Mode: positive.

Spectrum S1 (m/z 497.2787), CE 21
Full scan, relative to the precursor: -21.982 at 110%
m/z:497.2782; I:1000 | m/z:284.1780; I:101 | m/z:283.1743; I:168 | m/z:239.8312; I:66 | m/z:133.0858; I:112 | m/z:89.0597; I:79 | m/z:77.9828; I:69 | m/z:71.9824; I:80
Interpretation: Ion formula C28H43NaO4P+; adduct and structure open. Another ion of the same compound would help confirm this. Observed at 1612 s.

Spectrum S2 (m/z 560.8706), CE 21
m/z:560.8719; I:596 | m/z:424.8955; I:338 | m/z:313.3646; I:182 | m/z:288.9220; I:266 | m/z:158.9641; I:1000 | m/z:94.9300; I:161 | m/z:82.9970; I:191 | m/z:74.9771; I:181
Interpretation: Likely inorganic or metal-containing ion. This scan alone may not settle the call. (p = 0.78). Observed at 1612 s.

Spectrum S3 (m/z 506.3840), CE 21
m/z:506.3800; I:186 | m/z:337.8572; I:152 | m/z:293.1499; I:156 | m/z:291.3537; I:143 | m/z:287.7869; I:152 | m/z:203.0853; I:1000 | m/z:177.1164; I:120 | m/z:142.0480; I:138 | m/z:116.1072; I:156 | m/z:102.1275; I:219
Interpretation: Ion formula probably C30H52NO5+. (p = 0.66). Observed at 1613 s.
Peak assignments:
102.1275 = C6H16N+
116.1072 = C6H14NO+
203.0853 = C16H11+
506.3800 = precursor

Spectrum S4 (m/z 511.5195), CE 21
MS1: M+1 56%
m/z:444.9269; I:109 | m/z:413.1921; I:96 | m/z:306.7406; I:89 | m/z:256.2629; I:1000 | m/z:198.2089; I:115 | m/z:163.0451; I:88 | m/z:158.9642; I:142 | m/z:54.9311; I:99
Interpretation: Ion formula C32H67N2O2+; adduct and structure open. This scan alone may not settle the call. (p = 0.94). Observed at 1613 s.
Peak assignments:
256.2629 = C16H34NO+

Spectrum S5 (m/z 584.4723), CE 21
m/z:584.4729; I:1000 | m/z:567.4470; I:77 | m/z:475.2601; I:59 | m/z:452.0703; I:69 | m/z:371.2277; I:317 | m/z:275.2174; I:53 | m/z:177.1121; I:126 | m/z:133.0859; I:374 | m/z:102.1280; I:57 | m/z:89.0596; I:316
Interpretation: Tentatively CCCCCCCCCCCCCCOCCOCCOCCOCCOCCOCCOCCOCCO or a related isomer (C30H62O9, [M+NH4]+). (p = 0.52). Observed at 1615 s.
Structure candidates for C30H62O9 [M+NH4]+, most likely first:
CCCCCCCCCCCCCCOCCOCCOCCOCCOCCOCCOCCOCCO 49%
not listed 51%
Peak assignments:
89.0596 = C4H9O2+
133.0859 = C6H13O3+
177.1121 = C8H17O4+
371.2277 = C16H35O9+
567.4470 = C30H63O9+
584.4729 = precursor

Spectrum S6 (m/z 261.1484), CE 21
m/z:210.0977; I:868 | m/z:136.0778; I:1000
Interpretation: Ion formula C16H21O3+; adduct and structure open. Another ion of the same compound would help confirm this. Observed at 1616 s.

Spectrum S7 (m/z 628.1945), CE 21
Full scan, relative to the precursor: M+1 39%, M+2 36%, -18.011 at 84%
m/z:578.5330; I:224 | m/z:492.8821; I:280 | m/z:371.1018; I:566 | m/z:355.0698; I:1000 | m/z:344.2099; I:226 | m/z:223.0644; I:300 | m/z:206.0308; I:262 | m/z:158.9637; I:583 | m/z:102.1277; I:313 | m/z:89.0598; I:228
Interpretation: Likely siloxane background ion. This scan alone may not settle the call. (p = 0.93). Observed at 1619 s.

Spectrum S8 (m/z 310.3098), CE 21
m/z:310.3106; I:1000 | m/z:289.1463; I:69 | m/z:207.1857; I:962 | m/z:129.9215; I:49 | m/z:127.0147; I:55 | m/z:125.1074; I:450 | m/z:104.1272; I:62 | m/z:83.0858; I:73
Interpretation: Unassigned. The spectrum may be mixed. Observed at 1619 s.

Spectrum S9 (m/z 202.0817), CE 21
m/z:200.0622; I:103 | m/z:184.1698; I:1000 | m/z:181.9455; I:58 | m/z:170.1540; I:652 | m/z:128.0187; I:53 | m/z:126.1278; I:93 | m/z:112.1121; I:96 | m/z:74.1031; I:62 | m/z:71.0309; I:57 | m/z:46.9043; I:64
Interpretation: Unassigned. Observed at 1621 s.

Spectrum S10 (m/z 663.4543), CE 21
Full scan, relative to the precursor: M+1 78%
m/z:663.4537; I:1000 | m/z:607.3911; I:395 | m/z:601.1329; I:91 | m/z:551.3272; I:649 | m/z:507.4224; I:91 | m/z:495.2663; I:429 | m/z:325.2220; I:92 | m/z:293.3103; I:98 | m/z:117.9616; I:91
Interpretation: [M+H]+ of C42H63O4P; probably Tris(2,4-di-tert-butylphenyl)phosphate, CC(C)(C)c1ccc(OP(=O)(Oc2ccc(C(C)(C)C)cc2C(C)(C)C)Oc2ccc(C(C)(C)C)cc2C(C)(C)C)c(C(C)(C)C)c1 or a near isomer. (p = 0.72). Observed at 1624 s.
Structure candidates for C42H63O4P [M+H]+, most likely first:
Tris(2,4-di-tert-butylphenyl)phosphate, CC(C)(C)c1ccc(OP(=O)(Oc2ccc(C(C)(C)C)cc2C(C)(C)C)Oc2ccc(C(C)(C)C)cc2C(C)(C)C)c(C(C)(C)C)c1 38%
tris(3,5-ditert-butylphenyl) phosphate, CC(C)(C)c1cc(OP(=O)(Oc2cc(C(C)(C)C)cc(C(C)(C)C)c2)Oc2cc(C(C)(C)C)cc(C(C)(C)C)c2)cc(C(C)(C)C)c1 4%
not listed 58%
Peak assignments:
495.2663 = C30H40O4P+
551.3272 = C34H48O4P+
607.3911 = C38H56O4P+
663.4537 = precursor

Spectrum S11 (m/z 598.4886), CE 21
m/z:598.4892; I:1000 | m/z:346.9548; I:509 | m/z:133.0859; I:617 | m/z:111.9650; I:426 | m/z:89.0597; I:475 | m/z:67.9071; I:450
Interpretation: Tentatively CCCCCCCCCCCCCCCOCCOCCOCCOCCOCCOCCOCCOCCO or a related isomer (C31H64O9, [M+NH4]+). Observed at 1624 s.

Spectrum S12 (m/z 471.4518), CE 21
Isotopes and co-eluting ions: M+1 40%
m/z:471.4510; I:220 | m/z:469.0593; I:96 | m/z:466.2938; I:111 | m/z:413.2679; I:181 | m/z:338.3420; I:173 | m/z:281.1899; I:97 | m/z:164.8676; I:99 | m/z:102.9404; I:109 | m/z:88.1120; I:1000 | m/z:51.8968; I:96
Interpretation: Ranked ion formulas (unconfirmed): C28H59N2O3+, score 0.42. Observed at 1627 s.

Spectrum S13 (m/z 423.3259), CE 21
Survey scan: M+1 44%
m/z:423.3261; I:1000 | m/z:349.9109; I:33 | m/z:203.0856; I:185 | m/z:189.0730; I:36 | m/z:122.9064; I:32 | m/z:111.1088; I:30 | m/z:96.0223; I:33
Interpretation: Ranked ion formulas (unconfirmed): C29H43O2+, score 0.11. Observed at 1627 s.

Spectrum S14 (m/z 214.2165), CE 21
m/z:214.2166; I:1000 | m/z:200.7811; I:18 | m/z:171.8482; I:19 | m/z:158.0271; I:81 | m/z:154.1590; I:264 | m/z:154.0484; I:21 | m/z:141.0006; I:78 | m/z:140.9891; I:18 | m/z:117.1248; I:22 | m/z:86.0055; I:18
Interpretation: Ion formula probably C13H28NO+. This scan alone may not settle the call. (p = 0.72). Observed at 1630 s.
Peak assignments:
154.1590 = C10H20N+
214.2166 = precursor

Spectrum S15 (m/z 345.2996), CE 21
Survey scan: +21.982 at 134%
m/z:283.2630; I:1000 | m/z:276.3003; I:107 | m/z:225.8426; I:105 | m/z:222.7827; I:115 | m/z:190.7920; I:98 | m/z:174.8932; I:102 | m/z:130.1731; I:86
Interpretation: Ion formula probably C20H41O4+. (p = 0.74). Observed at 1630 s.
Structure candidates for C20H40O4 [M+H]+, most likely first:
2-(2-hydroxyethoxy)ethyl hexadecanoate, CCCCCCCCCCCCCCCC(=O)OCCOCCO 27%
14-(1-hydroxyethoxy)-3,3,14-trimethylpentadecanoic acid, CC(O)OC(C)(C)CCCCCCCCCCC(C)(C)CC(=O)O 3%
not listed 70%
Peak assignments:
283.2630 = C18H35O2+

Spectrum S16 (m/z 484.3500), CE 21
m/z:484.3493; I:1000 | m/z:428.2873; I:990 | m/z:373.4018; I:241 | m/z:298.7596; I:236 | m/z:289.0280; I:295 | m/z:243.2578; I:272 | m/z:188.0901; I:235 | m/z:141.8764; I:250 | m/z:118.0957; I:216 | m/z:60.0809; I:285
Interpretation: Ion formula probably C31H47O4+. The selected precursor is its M+1 isotope peak. Observed at 1632 s.

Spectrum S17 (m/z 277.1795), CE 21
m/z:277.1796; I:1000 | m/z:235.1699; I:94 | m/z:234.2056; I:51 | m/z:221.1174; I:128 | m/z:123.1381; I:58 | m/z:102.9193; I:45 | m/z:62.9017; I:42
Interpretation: Ion formula probably C17H25O3+. (p = 0.68). Observed at 1636 s.
Peak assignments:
221.1174 = C13H17O3+
235.1699 = C15H23O2+
277.1796 = precursor

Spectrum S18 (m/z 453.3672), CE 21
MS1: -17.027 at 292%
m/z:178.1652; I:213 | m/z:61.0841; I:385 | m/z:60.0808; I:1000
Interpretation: Ion formula probably C26H49N2O4+. Another ion of the same compound would help confirm this. (p = 0.64). Observed at 1641 s.
Peak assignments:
60.0808 = C3H10N+

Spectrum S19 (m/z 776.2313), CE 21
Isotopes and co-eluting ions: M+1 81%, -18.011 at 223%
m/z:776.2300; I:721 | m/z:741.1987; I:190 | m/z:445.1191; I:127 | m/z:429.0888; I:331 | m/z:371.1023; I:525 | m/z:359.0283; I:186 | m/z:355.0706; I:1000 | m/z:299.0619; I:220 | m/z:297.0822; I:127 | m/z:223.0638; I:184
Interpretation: Likely siloxane background ion. (p = 0.95). Observed at 1641 s.

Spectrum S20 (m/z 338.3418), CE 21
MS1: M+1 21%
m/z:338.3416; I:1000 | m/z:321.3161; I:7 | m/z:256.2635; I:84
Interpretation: C22H44NO+; most likely C22H43NO as [M+H]+. No structure assigned. (p = 0.89). Observed at 1643 s.
Peak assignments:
256.2635 = C16H34NO+
321.3161 = C22H41O+
338.3416 = precursor

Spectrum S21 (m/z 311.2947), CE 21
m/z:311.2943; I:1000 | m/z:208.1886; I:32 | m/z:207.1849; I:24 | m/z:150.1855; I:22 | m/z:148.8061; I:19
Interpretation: Ion formula probably C20H39O2+. Observed at 1645 s.

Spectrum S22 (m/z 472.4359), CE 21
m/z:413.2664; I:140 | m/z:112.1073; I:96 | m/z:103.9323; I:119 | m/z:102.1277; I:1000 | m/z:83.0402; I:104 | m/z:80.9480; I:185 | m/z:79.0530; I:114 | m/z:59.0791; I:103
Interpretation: Ion formula probably C28H58NO4+. This scan alone may not settle the call. (p = 0.79). Observed at 1647 s.
Peak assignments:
102.1277 = C6H16N+

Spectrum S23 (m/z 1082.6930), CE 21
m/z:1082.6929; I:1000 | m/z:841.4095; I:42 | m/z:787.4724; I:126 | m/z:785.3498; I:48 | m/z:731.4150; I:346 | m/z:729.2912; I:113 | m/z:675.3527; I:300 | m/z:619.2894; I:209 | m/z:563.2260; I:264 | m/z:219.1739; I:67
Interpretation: No annotation. Observed at 1647 s.

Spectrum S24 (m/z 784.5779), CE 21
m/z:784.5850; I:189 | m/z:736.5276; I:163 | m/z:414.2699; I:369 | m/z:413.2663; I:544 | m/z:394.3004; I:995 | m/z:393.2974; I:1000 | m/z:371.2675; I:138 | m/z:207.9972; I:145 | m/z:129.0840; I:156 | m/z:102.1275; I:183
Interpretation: Ion formula probably C46H80NaO8+. The selected precursor is its M+1 isotope peak. Observed at 1648 s.

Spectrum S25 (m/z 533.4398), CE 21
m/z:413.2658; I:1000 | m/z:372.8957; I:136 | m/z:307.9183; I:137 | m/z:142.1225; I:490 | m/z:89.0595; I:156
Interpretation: Unassigned. Observed at 1649 s.

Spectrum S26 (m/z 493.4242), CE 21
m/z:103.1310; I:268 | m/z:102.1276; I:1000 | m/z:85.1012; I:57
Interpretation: Unassigned. Observed at 1649 s.

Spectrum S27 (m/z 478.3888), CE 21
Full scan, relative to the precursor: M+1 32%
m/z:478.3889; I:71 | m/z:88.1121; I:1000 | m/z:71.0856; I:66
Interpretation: Ion formula probably C29H52NO4+. This scan alone may not settle the call. (p = 0.83). Observed at 1650 s.
Peak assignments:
71.0856 = C5H11+
88.1121 = C5H14N+
478.3889 = precursor

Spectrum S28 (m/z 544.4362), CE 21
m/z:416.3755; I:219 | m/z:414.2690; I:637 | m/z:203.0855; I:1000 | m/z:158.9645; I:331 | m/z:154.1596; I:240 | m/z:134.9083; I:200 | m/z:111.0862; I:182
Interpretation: Ion formula probably C34H58NO4+. Observed at 1651 s.

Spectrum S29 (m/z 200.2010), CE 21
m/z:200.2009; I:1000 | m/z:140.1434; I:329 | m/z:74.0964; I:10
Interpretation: C12H26NO+; most likely C12H25NO as [M+H]+. No structure assigned. (p = 0.88). Observed at 1654 s.
Peak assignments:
140.1434 = C9H18N+
200.2009 = precursor

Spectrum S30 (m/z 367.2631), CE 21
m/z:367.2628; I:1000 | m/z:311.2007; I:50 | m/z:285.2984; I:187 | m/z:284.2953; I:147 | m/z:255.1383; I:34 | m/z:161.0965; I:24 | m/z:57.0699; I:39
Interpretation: No annotation. The spectrum may be mixed. Observed at 1660 s.

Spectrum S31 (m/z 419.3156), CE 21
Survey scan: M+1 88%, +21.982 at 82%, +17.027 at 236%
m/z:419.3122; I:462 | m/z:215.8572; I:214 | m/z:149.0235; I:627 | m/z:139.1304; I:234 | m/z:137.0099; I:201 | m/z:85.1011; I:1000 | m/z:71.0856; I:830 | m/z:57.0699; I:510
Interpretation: Unassigned. Observed at 1660 s.

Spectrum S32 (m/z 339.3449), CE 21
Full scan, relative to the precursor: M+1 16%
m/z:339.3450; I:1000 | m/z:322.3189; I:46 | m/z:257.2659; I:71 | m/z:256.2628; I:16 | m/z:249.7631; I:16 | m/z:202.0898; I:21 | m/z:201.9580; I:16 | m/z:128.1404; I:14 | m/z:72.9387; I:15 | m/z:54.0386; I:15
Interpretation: Ion formula C22H44NO+; adduct and structure open. The selected precursor is its M+1 isotope peak. Observed at 1660 s.

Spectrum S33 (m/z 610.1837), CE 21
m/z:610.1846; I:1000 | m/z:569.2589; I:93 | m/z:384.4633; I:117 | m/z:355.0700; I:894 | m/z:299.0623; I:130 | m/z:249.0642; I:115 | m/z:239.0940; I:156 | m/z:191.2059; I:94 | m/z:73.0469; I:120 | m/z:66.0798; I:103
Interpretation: Likely siloxane background ion. This scan alone may not settle the call. (p = 0.93). Observed at 1661 s.

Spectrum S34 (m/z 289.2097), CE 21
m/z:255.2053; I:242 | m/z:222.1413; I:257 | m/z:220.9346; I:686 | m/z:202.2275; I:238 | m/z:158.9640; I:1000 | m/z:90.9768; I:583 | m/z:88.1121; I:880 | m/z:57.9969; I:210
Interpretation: Likely inorganic or metal-containing ion. (p = 0.80). Observed at 1661 s.

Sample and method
Species: Homo sapiens; human cytomegalovirus
Instrument: Thermo Orbitrap Exploris 240
Sample: treatment: HCMV infection with phosphonoacetic acid; method: positive mode, reversed phase C18; time: 72 hours post infection; dose: 100 ug/mL; material: cultured primary fibroblast cells; strain: primary human foreskin fibroblasts (HFF)
Study: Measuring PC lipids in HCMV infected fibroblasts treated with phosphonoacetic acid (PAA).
